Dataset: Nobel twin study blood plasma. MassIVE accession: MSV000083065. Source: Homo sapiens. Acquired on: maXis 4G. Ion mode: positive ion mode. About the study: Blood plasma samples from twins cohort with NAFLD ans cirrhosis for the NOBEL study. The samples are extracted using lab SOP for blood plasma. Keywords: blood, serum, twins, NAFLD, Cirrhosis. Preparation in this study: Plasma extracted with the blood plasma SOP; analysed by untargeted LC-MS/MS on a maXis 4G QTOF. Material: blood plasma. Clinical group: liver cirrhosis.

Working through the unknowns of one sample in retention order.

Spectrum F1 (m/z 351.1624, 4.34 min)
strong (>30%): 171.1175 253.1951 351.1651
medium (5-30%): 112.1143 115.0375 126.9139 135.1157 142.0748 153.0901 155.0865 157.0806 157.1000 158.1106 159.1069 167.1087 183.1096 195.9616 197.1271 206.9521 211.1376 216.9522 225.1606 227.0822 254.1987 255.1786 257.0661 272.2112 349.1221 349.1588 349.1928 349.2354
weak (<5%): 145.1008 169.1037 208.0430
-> By mass alone: 157.1000 C12H13+, 135.1157 C10H15+. Formula: undetermined. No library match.

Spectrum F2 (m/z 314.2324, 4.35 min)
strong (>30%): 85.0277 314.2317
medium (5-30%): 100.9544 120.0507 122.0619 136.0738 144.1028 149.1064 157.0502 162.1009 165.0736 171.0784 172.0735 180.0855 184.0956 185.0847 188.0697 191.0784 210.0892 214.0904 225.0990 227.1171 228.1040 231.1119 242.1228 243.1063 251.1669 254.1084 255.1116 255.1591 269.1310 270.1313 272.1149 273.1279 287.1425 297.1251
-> Best ion formula, uncertain: C17H32NO4+.

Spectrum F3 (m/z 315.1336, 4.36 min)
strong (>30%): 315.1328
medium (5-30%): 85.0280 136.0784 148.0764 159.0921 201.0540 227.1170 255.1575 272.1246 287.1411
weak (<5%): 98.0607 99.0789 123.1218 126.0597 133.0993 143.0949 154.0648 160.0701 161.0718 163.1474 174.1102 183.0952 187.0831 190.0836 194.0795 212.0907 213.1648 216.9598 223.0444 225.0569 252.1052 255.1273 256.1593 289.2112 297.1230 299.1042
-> Best ion formula, uncertain: C17H19N2O4+.

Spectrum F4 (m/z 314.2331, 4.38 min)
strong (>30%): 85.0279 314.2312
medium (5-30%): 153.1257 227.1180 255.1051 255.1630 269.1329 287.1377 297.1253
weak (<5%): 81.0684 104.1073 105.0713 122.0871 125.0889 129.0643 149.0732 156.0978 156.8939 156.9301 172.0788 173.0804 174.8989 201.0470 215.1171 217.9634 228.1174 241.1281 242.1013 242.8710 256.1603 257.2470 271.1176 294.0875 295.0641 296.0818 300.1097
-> The ion is C17H32NO4+. This scan alone may not settle the call.

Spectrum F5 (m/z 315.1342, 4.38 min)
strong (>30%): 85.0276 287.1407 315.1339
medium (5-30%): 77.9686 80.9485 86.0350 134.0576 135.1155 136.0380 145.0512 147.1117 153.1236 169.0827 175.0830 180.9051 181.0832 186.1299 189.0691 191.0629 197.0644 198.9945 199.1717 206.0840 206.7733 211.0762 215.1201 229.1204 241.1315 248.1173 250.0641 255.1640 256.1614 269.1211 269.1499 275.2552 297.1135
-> The ion is C17H19N2O4+. This scan alone may not settle the call.

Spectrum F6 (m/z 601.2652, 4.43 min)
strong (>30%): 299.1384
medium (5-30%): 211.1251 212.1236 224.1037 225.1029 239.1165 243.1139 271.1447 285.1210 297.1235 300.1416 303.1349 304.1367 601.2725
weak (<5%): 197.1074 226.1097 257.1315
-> Ion C33H37N4O7+, likely [M+H]+ of C33H36N4O7; structure open. Class: Tetrapyrroles and derivatives.
Peak assignments: 303.1349 = C19H17N3O+•; 299.1384 = C17H19N2O3+; 285.1210 = C16H17N2O3+; 257.1315 = C20H17+; 239.1165 = C15H15N2O+; 212.1236 = C6H18N3O5+; 197.1074 = C13H13N2+

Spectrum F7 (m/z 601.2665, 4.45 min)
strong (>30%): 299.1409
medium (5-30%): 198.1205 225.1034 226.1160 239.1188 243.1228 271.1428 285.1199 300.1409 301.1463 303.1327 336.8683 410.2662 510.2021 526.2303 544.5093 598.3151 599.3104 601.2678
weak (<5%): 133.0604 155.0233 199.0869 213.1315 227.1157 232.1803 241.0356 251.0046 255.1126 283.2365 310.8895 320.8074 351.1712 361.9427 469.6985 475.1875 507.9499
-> Ion C33H37N4O7+, likely [M+H]+ of C33H36N4O7; structure open. Class: Tetrapyrroles and derivatives. This scan alone may not settle the call.
Peak assignments: 601.2678 = C33H37N4O7+ (precursor); 526.2303 = C31H32N3O5+ (loss of C2H5NO2); 303.1327 = C16H19N2O4+; 300.1409 = C12H20N4O5+•; 299.1409 = C22H19O+; 271.1428 = C16H19N2O2+; 255.1126 = C15H15N2O2+; 243.1228 = C13H15N4O+; 232.1803 = C14H22N3+; 133.0604 = C4H9N2O3+

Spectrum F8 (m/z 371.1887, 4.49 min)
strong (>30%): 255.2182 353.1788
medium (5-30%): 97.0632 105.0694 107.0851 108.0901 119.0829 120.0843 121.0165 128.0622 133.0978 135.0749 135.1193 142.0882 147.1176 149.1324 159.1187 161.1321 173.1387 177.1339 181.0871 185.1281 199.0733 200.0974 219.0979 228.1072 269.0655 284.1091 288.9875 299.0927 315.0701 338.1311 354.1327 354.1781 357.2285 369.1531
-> The ion is C19H31O5S+. This scan alone may not settle the call. Some main peaks are unassigned, so the spectrum may be mixed.
